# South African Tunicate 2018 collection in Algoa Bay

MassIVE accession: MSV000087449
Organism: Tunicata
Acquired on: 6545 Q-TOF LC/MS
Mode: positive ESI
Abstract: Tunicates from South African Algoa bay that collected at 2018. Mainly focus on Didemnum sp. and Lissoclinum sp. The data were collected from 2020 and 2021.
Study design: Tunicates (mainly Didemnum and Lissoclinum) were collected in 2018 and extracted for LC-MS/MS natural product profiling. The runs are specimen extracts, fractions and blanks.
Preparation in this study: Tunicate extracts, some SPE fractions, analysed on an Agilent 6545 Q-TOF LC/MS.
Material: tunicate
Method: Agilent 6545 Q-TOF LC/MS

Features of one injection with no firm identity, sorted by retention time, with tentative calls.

{"title": "F1", "precursorMz": 937.7461, "rtS": 709, "charge": "1+", "peak_mz": [58.0721,67.0542,69.0694,81.0691,95.0841,123.1155,138.1341,149.1296,179.9982,189.1645,321.2404,639.4952,640.4966,937.7466], "y": [26,22,27,81,41,21,22,29,23,26,41,100,20,18], "annotation": ["","C5H7+","C5H9+","C6H9+","","","","","","C14H21+","C20H33O3+","C36H67N2O7+","","C54H101N2O10+ precursor"]}
Interpretation: Ion formula probably C54H101N2O10+. Estimated probability 0.57.
Candidates for C54H97NO10 [M+NH4]+, with the chance of each: 12% CCCCC=CCCCCCCCC(=O)OCCCCCC=CCCCCCCCC(=O)NC(COC1OC(CO)C(O)C(O)C1O)C(O)C=CCCC=CCCCCCCCCCC; 7% CCCCC=CCCCCCCCC(=O)OCCCCCCCCCC=CCCCCCCCC(=O)NC(COC1OC(CO)C(O)C(O)C1O)C(O)C=CCCC=CCCCCCC; 7% CCCCCC=CCCC=CC(O)C(COC1OC(CO)C(O)C(O)C1O)NC(=O)CCCCCCCC=CCCCCOC(=O)CCCCCCCCCC=CCCCCCCCC; 6% CCCCCC=CCC=CCCCCCCCCCC(=O)OCCCCC=CCCCCCCCC(=O)NC(COC1OC(CO)C(O)C(O)C1O)C(O)C=CCCCCCCCCC; 5% CCCCC=CCCCCCCCC(=O)OCCCCC=CCCCCCCCC(=O)NC(COC1OC(CO)C(O)C(O)C1O)C(O)C=CCCC=CCCCCCCCCCCC; 63% other

{"title": "F2", "precursorMz": 624.6287, "rtS": 710, "charge": "1+", "peak_mz": [57.0694,70.0663,81.0683,83.0855,85.0998,88.0757,102.0907,106.0860,311.2942,312.2964,340.3561,341.3602,342.3610,624.6286], "y": [16,6,6,15,9,15,26,9,81,19,100,33,7,26], "annotation": ["C4H9+","","","C6H11+","","C4H10NO+","C5H12NO+","C4H12NO2+","C20H39O2+","","C22H46NO+","","","C40H82NO3+ precursor"]}
Interpretation: [M+H]+ of C40H81NO3; a weak lead is 2-[2-hydroxyethyl(octadecyl)amino]ethyl octadecanoate, CCCCCCCCCCCCCCCCCCN(CCO)CCOC(=O)CCCCCCCCCCCCCCCCC or something close to it. Likely class: Fatty Acyls. Estimated probability 0.69.
Candidates for C40H81NO3 [M+H]+, with the chance of each: 69% 2-[2-hydroxyethyl(octadecyl)amino]ethyl octadecanoate, CCCCCCCCCCCCCCCCCCN(CCO)CCOC(=O)CCCCCCCCCCCCCCCCC; 31% other

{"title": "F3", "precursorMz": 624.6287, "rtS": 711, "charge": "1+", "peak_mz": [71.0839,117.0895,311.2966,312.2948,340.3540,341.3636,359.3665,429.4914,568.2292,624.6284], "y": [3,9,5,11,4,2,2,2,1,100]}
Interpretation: The ion is C40H82NO3+. This scan alone may not settle the call.

{"title": "F4", "precursorMz": 624.6287, "rtS": 712, "charge": "1+", "peak_mz": [57.0708,69.0705,71.0480,83.0835,88.0743,102.0895,115.0733,311.2938,312.2977,312.3214,340.3580,341.3593,359.3762,624.6312], "y": [4,9,5,7,4,7,6,95,29,9,100,25,5,14], "annotation": ["","C5H9+","","","","","","C20H39O2+","","","C22H46NO+","","","C40H82NO3+ precursor"]}
Interpretation: Ion formula probably C40H82NO3+. This scan alone may not settle the call. Estimated probability 0.90.
Candidates for C40H81NO3 [M+H]+, with the chance of each: 12% 2-[2-hydroxyethyl(octadecyl)amino]ethyl octadecanoate, CCCCCCCCCCCCCCCCCCN(CCO)CCOC(=O)CCCCCCCCCCCCCCCCC; 88% other

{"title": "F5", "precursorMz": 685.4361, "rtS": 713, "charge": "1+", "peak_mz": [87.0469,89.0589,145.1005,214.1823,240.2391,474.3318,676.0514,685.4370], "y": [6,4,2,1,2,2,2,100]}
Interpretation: The ion is C42H63NaO4P+. This ion alone may not settle the call.

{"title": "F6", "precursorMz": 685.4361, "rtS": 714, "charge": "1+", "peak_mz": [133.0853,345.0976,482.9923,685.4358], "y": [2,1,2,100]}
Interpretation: The ion is C42H63NaO4P+. This ion alone may not settle the call.

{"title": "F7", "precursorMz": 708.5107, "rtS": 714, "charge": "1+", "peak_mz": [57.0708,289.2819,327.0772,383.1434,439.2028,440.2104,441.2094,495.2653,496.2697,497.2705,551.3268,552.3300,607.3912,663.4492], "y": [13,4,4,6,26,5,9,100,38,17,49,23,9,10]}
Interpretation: Ranked ion formulas (unconfirmed): C46H66N3O3+, score 0.09.

{"title": "F8", "precursorMz": 685.4361, "rtS": 715, "charge": "1+", "peak_mz": [307.2582,348.1966,498.2838,685.4349], "y": [2,1,1,100], "annotation": ["","","C28H44NaO4P+•","C42H63NaO4P+ precursor"]}
Interpretation: The ion is C42H63NaO4P+. This ion alone may not settle the call. Estimated probability 0.97.

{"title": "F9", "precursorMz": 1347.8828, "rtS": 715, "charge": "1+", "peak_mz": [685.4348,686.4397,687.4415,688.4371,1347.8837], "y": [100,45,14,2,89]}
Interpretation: The ion is C84H126NaO8P2+. This ion alone may not settle the call. Some main peaks are unassigned, so the spectrum may be mixed.

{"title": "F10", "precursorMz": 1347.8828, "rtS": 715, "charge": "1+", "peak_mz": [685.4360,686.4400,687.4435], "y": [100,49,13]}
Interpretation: The ion is C84H126NaO8P2+. This ion alone may not settle the call. Some main peaks are unassigned, so the spectrum may be mixed.

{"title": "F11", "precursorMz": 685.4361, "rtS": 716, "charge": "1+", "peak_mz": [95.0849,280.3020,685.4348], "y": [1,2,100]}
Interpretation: The ion is C42H63NaO4P+. This ion alone may not settle the call.

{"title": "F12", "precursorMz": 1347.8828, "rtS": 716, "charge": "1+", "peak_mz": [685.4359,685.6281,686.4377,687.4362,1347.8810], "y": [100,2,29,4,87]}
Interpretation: The ion is C84H126NaO8P2+. This ion alone may not settle the call. Some main peaks are unassigned, so the spectrum may be mixed.

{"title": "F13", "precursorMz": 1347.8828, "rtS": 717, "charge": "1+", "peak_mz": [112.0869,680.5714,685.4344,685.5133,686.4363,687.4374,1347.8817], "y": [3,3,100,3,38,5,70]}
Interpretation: The ion is C84H126NaO8P2+. This ion alone may not settle the call. Some main peaks are unassigned, so the spectrum may be mixed.

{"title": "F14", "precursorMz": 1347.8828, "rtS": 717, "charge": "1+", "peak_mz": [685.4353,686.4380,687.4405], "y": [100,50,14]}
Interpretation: The ion is C84H126NaO8P2+. This ion alone may not settle the call. Some main peaks are unassigned, so the spectrum may be mixed.

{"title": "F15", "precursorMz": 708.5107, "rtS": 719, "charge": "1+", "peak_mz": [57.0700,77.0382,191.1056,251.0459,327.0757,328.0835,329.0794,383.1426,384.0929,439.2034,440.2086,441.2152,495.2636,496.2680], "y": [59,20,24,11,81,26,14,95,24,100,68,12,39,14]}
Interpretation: Low-mass fragments fit 77.0382 C6H5+, 57.0700 C4H9+.

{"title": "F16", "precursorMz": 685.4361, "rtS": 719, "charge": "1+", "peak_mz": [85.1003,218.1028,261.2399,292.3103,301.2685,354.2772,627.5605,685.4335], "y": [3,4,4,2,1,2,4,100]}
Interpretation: The ion is C42H63NaO4P+. This ion alone may not settle the call.

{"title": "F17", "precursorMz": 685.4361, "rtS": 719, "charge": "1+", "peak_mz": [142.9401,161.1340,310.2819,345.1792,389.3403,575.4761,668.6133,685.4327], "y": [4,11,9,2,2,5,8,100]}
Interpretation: Ion formula probably C42H63NaO4P+. This ion alone may not settle the call.

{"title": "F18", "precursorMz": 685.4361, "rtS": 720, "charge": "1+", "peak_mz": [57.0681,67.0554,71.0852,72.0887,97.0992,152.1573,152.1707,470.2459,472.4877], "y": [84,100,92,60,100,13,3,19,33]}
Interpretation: The ion is C42H63NaO4P+. This ion alone may not settle the call. Some main peaks are unassigned, so the spectrum may be mixed.

{"title": "F19", "precursorMz": 624.6287, "rtS": 720, "charge": "1+", "peak_mz": [57.0707,87.0451,95.0835,102.0905,131.0680,311.2950,312.2993,340.3567,341.3644,342.3597,485.2502,505.4079,609.4320,624.6288], "y": [1,6,4,8,4,9,5,13,2,3,3,2,2,100], "annotation": ["C4H9+","","","C5H12NO+","","C20H39O2+","","C22H46NO+","","","","","","C40H82NO3+ precursor"]}
Interpretation: Ion formula probably C40H82NO3+. Estimated probability 0.80.
Candidates for C40H81NO3 [M+H]+, with the chance of each: 11% 2-[2-hydroxyethyl(octadecyl)amino]ethyl octadecanoate, CCCCCCCCCCCCCCCCCCN(CCO)CCOC(=O)CCCCCCCCCCCCCCCCC; 89% other

{"title": "F20", "precursorMz": 624.6287, "rtS": 721, "charge": "1+", "peak_mz": [57.0690,58.0667,71.0852,88.0746,102.0909,125.1333,311.2944,312.2931,340.3576,341.3632,342.3661,344.3641,358.3680,624.6326], "y": [9,9,14,12,13,6,100,17,69,26,13,8,15,33], "annotation": ["C4H9+","","C5H11+","","C5H12NO+","C9H17+","C20H39O2+","","C22H46NO+","","","","C22H48NO2+","C40H82NO3+ precursor"]}
Interpretation: [M+H]+ of C40H81NO3; a weak lead is 2-[2-hydroxyethyl(octadecyl)amino]ethyl octadecanoate, CCCCCCCCCCCCCCCCCCN(CCO)CCOC(=O)CCCCCCCCCCCCCCCCC or something close to it. Estimated probability 0.69.
Candidates for C40H81NO3 [M+H]+, with the chance of each: 69% 2-[2-hydroxyethyl(octadecyl)amino]ethyl octadecanoate, CCCCCCCCCCCCCCCCCCN(CCO)CCOC(=O)CCCCCCCCCCCCCCCCC; 31% other

{"title": "F21", "precursorMz": 624.6287, "rtS": 721, "charge": "1+", "peak_mz": [70.0654,103.0937,311.2950,312.2983,340.3575,341.3573,356.3546,371.0992,438.2001,482.4667,559.2943,608.6011,614.0325,624.6285], "y": [10,3,12,2,13,2,5,2,5,3,3,2,2,100], "annotation": ["C4H8N+","","C20H39O2+","","C22H46NO+","","","","","","","","","C40H82NO3+ precursor"]}
Interpretation: Ion formula probably C40H82NO3+. Estimated probability 0.78.
Candidates for C40H81NO3 [M+H]+, with the chance of each: 17% 2-[2-hydroxyethyl(octadecyl)amino]ethyl octadecanoate, CCCCCCCCCCCCCCCCCCN(CCO)CCOC(=O)CCCCCCCCCCCCCCCCC; 83% other

{"title": "F22", "precursorMz": 624.6287, "rtS": 721, "charge": "1+", "peak_mz": [55.0533,57.0691,71.0854,81.0686,102.0910,111.1153,311.2935,312.2990,340.2313,340.3574,341.3604,342.3632,358.3644,624.6275], "y": [5,9,6,7,17,5,100,14,6,79,29,7,8,20], "annotation": ["C4H7+","C4H9+","C5H11+","","C5H12NO+","","C20H39O2+","","","C22H46NO+","","","","C40H82NO3+ precursor"]}
Interpretation: Ion formula probably C40H82NO3+. This scan alone may not settle the call. Estimated probability 0.87.
Candidates for C40H81NO3 [M+H]+, with the chance of each: 12% 2-[2-hydroxyethyl(octadecyl)amino]ethyl octadecanoate, CCCCCCCCCCCCCCCCCCN(CCO)CCOC(=O)CCCCCCCCCCCCCCCCC; 88% other

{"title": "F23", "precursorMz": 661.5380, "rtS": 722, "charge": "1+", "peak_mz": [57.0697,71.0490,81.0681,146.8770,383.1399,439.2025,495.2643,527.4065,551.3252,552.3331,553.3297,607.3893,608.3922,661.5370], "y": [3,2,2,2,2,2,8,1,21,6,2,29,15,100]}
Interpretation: Ion formula probably C39H74NaO6+. This scan alone may not settle the call.

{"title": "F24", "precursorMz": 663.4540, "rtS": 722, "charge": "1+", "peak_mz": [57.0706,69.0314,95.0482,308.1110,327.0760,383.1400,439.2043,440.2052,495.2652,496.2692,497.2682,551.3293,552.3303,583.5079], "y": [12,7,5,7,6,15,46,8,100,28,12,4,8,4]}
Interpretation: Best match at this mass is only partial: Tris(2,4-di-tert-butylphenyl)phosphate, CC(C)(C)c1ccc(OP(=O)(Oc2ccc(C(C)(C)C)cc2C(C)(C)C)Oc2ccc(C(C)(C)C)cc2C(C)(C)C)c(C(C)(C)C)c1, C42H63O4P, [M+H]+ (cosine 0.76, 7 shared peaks). Low-mass fragments fit 57.0706 C4H9+.

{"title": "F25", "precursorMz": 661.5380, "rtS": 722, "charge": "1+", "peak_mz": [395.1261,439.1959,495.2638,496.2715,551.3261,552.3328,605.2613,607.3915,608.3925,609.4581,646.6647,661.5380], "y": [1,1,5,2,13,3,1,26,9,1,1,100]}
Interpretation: Ion formula probably C39H74NaO6+. This scan alone may not settle the call.

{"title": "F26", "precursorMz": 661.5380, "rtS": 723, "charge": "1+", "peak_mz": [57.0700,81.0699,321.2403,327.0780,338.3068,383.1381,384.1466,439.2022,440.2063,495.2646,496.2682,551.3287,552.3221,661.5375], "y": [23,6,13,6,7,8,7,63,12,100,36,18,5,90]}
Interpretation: Ion formula probably C39H74NaO6+. Some main peaks are unassigned, so the spectrum may be mixed.

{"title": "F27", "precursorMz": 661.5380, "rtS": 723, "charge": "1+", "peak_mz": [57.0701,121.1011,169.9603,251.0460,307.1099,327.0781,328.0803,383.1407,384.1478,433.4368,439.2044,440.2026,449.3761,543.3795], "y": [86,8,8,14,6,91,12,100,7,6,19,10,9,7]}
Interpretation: Ion formula probably C39H74NaO6+. This scan alone may not settle the call.

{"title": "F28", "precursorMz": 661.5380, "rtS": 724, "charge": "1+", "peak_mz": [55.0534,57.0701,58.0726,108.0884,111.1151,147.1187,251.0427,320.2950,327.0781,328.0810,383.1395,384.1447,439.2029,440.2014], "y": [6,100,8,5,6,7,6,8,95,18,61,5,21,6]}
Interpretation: Ion formula probably C39H74NaO6+. This scan alone may not settle the call.

{"title": "F29", "precursorMz": 624.6287, "rtS": 724, "charge": "1+", "peak_mz": [57.0707,90.9754,119.0833,125.1330,126.1366,311.2961,340.3577,624.6275], "y": [2,1,2,2,1,9,22,100], "annotation": ["C4H9+","","","C9H17+","","","C22H46NO+","C40H82NO3+ precursor"]}
Interpretation: Ion formula probably C40H82NO3+. Likely class: Fatty Acyls. Estimated probability 0.57.
Candidates for C40H81NO3 [M+H]+, with the chance of each: 21% 2-[2-hydroxyethyl(octadecyl)amino]ethyl octadecanoate, CCCCCCCCCCCCCCCCCCN(CCO)CCOC(=O)CCCCCCCCCCCCCCCCC; 79% other
